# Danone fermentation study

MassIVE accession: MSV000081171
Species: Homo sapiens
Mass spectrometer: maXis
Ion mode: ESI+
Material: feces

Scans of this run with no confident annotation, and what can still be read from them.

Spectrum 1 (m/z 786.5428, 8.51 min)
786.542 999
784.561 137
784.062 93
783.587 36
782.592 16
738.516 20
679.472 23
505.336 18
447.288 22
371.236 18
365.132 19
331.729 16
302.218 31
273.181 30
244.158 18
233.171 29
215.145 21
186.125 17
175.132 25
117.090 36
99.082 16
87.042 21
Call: Ion formula probably C46H77NO7P+. This scan alone may not settle the call.

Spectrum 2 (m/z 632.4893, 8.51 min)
630.624 94
629.620 384
629.485 57
629.450 38
628.612 56
614.482 32
416.308 42
415.304 360
414.299 999 = C26H40NO3+
340.269 44
339.268 177 = C24H35O+
322.330 122
321.326 156
321.256 79 = C24H33+
308.295 62 = C20H38NO+
215.178 55 = C16H23+
203.146 32
173.135 34
161.136 44
158.084 46
147.117 53 = C11H15+
119.087 39
Call: Tentatively CCCCCCCCCCCC(=O)OC1CCC2(C)C(CCC3C2CC(O)C2(C)C(C(C)CCC(=O)NCC(=O)O)CCC32)C1 or a related isomer (C38H65NO6, [M+H]+). Confidence 0.52.
Chance of each structure for C38H65NO6 [M+H]+: CCCCCCCCCCCC(=O)OC1CCC2(C)C(CCC3C2CC(O)C2(C)C(C(C)CCC(=O)NCC(=O)O)CCC32)C1, p=35%; CCCCCCCCCCCC(=O)OC1CCC2(C)C(C1)CC(O)C1C2CCC2(C)C(C(C)CCC(=O)NCC(=O)O)CCC12 (in silico), p=3%; something else, p=62%

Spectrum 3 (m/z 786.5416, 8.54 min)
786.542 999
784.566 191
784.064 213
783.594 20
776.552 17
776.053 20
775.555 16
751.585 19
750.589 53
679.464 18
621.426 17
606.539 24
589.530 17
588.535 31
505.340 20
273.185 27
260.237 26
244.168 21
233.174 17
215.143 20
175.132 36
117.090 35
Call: Ion formula probably C46H77NO7P+. This scan alone may not settle the call.

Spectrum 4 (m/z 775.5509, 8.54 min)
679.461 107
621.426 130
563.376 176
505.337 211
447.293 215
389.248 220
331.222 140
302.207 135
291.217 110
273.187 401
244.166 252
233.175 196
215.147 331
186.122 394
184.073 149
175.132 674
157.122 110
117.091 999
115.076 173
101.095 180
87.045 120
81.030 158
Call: Small ions: 117.091 C6H13O2+, 87.045 C4H7O2+. No formula scored well. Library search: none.

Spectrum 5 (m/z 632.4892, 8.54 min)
630.620 145
629.617 553
629.502 83
629.468 38
628.613 90
614.481 42
416.309 70
415.304 328
414.301 999 = C26H40NO3+
340.270 39
339.269 204 = C24H35O+
322.329 158
321.325 186
309.302 106
308.294 147 = C20H38NO+
229.155 52
215.183 55
203.177 44
185.131 36
175.150 41
161.134 59
158.086 34
Call: Tentatively CCCCCCCCCCCC(=O)OC1CCC2(C)C(CCC3C2CC(O)C2(C)C(C(C)CCC(=O)NCC(=O)O)CCC32)C1 or a related isomer (C38H65NO6, [M+H]+). Confidence 0.52.
Chance of each structure for C38H65NO6 [M+H]+: CCCCCCCCCCCC(=O)OC1CCC2(C)C(CCC3C2CC(O)C2(C)C(C(C)CCC(=O)NCC(=O)O)CCC32)C1, p=35%; CCCCCCCCCCCC(=O)OC1CCC2(C)C(C1)CC(O)C1C2CCC2(C)C(C(C)CCC(=O)NCC(=O)O)CCC12 (in silico), p=3%; something else, p=62%

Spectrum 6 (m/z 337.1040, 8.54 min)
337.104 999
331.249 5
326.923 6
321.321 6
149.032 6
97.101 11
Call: Ion formula probably C18H18NaO5+. This scan alone may not settle the call.

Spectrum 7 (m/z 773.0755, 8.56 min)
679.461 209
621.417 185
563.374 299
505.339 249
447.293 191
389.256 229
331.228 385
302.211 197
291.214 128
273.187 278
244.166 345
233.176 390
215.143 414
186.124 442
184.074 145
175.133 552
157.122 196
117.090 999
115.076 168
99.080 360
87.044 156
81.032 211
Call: Small ions: 87.044 C4H7O2+. No formula scored well. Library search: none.

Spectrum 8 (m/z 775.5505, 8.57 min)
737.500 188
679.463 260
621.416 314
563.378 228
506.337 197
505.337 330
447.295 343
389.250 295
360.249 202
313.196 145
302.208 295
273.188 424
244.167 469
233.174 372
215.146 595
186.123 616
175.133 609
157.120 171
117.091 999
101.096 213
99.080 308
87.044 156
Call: Small ions: 101.096 C6H13O+, 99.080 C6H11O+, 87.044 C4H7O2+. No formula scored well. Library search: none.

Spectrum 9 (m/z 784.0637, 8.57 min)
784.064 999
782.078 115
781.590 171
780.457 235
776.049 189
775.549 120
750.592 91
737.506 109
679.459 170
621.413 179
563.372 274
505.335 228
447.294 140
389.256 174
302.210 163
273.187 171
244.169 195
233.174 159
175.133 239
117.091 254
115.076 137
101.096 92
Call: Small ions: 117.091 C6H13O2+, 115.076 C6H11O2+, 101.096 C6H13O+. No formula scored well. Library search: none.

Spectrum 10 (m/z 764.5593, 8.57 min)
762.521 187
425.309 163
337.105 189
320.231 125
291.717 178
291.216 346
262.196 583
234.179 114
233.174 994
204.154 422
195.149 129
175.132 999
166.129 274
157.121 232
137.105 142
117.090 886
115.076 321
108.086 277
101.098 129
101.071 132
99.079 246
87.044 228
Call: Ion formula probably C44H79NO7P+. This scan alone may not settle the call.

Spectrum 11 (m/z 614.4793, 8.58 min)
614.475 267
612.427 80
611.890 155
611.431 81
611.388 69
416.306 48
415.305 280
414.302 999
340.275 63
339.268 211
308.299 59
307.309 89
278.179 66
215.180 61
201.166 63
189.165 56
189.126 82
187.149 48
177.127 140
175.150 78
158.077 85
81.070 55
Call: Ion formula probably C38H64NO5+. Another ion of the same compound would help confirm this.

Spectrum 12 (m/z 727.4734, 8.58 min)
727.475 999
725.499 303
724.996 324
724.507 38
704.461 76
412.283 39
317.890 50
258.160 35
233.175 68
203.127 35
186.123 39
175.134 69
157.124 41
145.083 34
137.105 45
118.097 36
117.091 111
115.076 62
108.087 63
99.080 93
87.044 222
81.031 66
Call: Small ions: 118.097 C4H12N3O+, 117.091 C6H13O2+, 87.044 C4H7O2+. No formula scored well. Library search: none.

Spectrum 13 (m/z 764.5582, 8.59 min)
762.521 102
595.444 135
541.394 112
483.352 125
349.261 146 = C21H35NO3+•
320.236 136
292.218 122
291.215 446
262.195 480
233.174 999 = C12H25O4+
204.154 497
176.135 103
175.133 992 = C9H19O3+
166.128 389
157.123 150
137.106 238
117.091 865 = C6H13O2+
115.075 287 = C6H11O2+
108.087 341
101.096 222 = C6H13O+
99.080 278 = C6H11O+
87.044 246 = C4H7O2+
Call: Tentatively the lipid PC 36:4 (C44H80NO8P, [M+H-H2O]+). This scan alone may not settle the call. Confidence 0.67.

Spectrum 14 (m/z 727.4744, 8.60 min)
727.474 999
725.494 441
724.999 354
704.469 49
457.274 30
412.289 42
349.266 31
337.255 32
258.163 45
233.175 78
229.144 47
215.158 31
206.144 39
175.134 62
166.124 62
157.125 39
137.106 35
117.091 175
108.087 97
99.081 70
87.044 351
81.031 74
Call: Small ions: 137.106 C8H13N2+, 99.081 C6H11O+, 87.044 C4H7O2+. No formula scored well. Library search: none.

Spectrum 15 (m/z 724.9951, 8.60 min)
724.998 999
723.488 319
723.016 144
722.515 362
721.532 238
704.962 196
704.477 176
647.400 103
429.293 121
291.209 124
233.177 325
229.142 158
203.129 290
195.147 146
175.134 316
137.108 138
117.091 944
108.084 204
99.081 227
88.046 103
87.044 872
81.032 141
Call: Small ions: 137.108 C8H13N2+, 117.091 C6H13O2+, 99.081 C6H11O+, 87.044 C4H7O2+. No formula scored well. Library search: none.

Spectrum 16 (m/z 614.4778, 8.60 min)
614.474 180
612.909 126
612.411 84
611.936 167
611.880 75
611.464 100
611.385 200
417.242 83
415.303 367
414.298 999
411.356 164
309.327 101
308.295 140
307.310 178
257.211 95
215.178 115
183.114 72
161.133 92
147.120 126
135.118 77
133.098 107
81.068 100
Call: Ion formula probably C38H64NO5+.

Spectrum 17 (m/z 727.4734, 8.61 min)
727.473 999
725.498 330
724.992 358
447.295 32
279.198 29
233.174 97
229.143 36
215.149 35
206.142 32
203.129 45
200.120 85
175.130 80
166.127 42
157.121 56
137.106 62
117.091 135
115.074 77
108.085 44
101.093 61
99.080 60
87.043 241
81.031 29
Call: Small ions: 137.106 C8H13N2+, 117.091 C6H13O2+, 87.043 C4H7O2+. No formula scored well. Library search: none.

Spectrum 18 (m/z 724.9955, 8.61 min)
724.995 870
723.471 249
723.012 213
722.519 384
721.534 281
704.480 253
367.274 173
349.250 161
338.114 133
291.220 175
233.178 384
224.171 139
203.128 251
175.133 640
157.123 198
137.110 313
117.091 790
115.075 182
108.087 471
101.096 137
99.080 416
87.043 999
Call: Small ions: 117.091 C6H13O2+, 115.075 C6H11O2+, 87.043 C4H7O2+. No formula scored well. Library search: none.

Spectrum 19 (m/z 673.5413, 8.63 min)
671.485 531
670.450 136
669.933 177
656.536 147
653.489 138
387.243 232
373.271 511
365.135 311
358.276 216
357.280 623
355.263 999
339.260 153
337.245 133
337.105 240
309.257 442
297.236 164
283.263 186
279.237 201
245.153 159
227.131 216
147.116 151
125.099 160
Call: Ion formula probably C42H73O6+.

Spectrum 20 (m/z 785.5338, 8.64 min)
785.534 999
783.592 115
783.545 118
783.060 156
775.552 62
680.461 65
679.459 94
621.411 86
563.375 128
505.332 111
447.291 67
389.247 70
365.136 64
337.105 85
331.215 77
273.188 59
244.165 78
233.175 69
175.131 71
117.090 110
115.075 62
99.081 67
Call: Small ions: 99.081 C6H11O+. No formula scored well. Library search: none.

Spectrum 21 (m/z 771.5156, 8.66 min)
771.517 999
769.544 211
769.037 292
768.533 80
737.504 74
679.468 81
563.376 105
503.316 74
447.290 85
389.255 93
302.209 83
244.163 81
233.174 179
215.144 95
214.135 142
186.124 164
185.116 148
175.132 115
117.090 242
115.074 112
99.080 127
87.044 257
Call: Small ions: 87.044 C4H7O2+. No formula scored well. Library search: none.

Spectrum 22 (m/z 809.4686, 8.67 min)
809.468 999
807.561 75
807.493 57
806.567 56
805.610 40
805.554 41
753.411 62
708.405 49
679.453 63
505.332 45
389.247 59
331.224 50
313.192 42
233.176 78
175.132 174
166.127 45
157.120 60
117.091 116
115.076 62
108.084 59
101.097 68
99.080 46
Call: Ion formula probably C43H69O14+.
